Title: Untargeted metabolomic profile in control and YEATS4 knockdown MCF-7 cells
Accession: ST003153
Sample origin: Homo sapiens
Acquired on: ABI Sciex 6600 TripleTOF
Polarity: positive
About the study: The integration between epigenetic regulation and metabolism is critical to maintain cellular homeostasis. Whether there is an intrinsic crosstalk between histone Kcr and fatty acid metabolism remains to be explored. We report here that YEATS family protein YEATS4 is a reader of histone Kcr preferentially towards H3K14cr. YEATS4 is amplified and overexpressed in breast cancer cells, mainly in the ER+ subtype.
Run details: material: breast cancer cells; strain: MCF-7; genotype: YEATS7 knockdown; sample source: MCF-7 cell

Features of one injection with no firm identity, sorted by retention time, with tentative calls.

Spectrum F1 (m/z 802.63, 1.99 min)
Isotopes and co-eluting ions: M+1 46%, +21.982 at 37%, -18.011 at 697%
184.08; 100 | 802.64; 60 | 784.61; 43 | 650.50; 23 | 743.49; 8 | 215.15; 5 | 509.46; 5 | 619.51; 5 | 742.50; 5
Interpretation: Tentatively the lipid PC 37:1 (C45H88NO8P, [M+H]+).

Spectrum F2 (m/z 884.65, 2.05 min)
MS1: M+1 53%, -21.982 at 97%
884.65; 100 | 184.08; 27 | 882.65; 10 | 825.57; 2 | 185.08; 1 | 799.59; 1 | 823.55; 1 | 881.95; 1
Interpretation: Tentative composition C53H91NO7P+.

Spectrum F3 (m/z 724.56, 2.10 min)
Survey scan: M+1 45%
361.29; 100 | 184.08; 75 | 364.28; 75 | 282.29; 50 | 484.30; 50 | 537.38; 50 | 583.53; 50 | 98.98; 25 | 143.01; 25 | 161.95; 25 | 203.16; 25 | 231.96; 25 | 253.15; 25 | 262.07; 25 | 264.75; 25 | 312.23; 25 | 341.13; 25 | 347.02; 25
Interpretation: Tentative composition C40H80NNaO6P+. Another ion of the same compound would help confirm this.

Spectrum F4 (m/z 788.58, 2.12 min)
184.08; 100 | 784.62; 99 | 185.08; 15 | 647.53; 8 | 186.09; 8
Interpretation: Tentative composition C43H83NO9P+.

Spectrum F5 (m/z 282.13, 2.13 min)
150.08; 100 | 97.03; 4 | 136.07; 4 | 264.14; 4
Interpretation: Tentative composition C14H20NO5+. This spectrum alone may not be enough to confirm it.

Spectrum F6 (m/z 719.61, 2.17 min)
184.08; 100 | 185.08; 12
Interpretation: Tentative composition C40H84N2O6P+.

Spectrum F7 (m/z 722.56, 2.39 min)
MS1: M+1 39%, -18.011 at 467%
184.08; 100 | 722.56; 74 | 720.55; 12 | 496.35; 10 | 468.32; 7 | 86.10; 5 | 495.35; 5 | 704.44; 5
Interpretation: Tentative composition C39H79NO8P+. The selected precursor is its M+2 isotope peak.

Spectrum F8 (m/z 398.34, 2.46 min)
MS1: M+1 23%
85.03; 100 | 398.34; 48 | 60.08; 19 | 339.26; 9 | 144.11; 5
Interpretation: Tentative composition C27H44NO+. This spectrum alone may not be enough to confirm it.

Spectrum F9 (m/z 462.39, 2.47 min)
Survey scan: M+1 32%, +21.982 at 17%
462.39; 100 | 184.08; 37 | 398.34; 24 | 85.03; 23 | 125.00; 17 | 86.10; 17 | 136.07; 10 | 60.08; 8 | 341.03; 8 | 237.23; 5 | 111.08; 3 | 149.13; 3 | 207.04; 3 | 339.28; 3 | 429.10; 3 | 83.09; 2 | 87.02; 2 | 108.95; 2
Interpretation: Tentative composition C29H52NO3+. This spectrum alone may not be enough to confirm it.

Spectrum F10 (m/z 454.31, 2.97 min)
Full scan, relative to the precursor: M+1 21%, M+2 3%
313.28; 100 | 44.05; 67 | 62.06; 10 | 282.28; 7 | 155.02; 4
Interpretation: Tentative composition C25H44NO6+. This spectrum alone may not be enough to confirm it.

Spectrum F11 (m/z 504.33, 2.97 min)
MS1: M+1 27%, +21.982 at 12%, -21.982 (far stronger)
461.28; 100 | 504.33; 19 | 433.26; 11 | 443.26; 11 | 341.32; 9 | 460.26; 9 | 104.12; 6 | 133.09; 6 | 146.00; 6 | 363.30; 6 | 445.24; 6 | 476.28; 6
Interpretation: Tentative composition C29H46NO6+. This spectrum alone may not be enough to confirm it.

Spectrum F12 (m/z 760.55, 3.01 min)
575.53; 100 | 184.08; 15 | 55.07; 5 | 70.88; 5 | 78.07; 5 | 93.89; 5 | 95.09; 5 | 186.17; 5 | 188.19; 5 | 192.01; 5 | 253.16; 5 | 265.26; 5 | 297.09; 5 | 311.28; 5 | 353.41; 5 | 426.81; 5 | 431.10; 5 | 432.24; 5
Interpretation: Tentative composition C41H79NO9P+.

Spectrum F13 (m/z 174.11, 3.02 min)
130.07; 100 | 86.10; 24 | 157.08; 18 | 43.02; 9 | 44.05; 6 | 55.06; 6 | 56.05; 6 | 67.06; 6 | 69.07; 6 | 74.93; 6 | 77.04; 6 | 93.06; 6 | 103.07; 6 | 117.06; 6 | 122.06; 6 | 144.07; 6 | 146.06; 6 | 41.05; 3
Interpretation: Ion formula C8H16NO3+; adduct and structure open. This scan alone may not settle the call.

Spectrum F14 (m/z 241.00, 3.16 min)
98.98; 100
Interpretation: Reads as inorganic or metal-containing ion.

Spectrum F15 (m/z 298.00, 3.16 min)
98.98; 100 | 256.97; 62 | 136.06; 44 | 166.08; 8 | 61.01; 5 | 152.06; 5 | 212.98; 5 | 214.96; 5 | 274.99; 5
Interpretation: Reads as inorganic or metal-containing ion. The spectrum may be mixed.

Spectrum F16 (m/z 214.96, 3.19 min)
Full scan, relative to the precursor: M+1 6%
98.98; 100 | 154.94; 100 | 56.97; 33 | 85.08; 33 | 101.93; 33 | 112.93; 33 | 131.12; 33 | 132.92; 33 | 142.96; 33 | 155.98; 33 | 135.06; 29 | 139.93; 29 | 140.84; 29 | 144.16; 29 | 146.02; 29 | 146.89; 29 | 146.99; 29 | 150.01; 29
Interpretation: Reads as inorganic or metal-containing ion. This scan alone may not settle the call.

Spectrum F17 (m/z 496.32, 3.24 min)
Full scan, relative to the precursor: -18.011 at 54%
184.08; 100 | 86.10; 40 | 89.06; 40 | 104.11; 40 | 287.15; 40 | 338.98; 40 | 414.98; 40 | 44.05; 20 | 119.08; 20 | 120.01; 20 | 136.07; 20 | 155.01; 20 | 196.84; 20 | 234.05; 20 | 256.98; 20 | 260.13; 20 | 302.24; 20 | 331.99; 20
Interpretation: Tentative composition C27H46NO7+. This spectrum alone may not be enough to confirm it.

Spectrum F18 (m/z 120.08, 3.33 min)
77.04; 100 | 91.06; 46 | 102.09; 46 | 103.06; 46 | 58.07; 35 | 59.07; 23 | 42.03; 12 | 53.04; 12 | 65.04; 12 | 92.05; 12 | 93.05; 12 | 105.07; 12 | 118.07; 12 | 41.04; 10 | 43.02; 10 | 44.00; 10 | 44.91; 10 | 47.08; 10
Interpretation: Tentative composition C5H14NS+.
Structure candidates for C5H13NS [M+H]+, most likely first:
2-ethylsulfanylpropan-2-amine, CCSC(C)(C)N, p=0.10
C=S(C)C(C)(C)N, p=0.06
C=CS(C)(N)CC, p=0.04
1-ethyl-1-methylthiazetidine, CCS1(C)CCN1, p=0.03
not listed, p=0.77

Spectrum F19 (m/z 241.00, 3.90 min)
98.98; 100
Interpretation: Reads as inorganic or metal-containing ion.

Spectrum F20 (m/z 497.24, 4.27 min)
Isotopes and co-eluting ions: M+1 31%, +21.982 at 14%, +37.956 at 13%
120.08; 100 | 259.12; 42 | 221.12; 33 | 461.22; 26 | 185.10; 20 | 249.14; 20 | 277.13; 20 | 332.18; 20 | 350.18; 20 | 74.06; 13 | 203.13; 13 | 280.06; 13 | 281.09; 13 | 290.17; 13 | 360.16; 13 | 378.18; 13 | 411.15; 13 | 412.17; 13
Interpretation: Tentative composition C28H34FN2O5+.
Structure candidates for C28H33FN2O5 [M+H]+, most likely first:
O=C(CC1CC=CCCC(Cc2ccc(F)cc2)C(=O)OC(c2ccccc2)CNC1=O)NCCO, p=0.38
not listed, p=0.62

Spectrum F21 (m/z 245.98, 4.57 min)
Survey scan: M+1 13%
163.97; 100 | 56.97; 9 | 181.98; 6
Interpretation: Reads as inorganic or metal-containing ion.

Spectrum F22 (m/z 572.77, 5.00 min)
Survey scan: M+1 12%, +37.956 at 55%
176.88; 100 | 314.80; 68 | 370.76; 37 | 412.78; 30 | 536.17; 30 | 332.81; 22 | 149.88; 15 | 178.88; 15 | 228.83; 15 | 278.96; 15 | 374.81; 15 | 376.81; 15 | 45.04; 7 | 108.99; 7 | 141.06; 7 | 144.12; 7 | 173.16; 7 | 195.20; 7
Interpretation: Reads as inorganic or metal-containing ion. This scan alone may not settle the call.

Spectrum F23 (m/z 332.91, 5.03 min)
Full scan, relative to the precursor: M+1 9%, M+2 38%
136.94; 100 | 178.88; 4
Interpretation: Reads as inorganic or metal-containing ion. This scan alone may not settle the call.

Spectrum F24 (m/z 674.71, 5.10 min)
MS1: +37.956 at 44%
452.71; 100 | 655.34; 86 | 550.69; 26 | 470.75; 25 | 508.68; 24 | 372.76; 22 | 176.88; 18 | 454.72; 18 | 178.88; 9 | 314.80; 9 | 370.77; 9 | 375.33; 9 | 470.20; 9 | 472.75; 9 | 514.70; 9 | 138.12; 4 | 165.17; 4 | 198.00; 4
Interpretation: Reads as inorganic or metal-containing ion. This scan alone may not settle the call.

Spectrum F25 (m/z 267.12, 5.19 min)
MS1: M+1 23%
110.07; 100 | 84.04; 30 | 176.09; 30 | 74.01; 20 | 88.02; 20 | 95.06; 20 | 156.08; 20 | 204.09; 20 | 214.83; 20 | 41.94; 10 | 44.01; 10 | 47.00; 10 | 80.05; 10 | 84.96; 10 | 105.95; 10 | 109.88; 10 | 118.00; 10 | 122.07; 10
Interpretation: Tentative composition C14H19O5+. This spectrum alone may not be enough to confirm it.
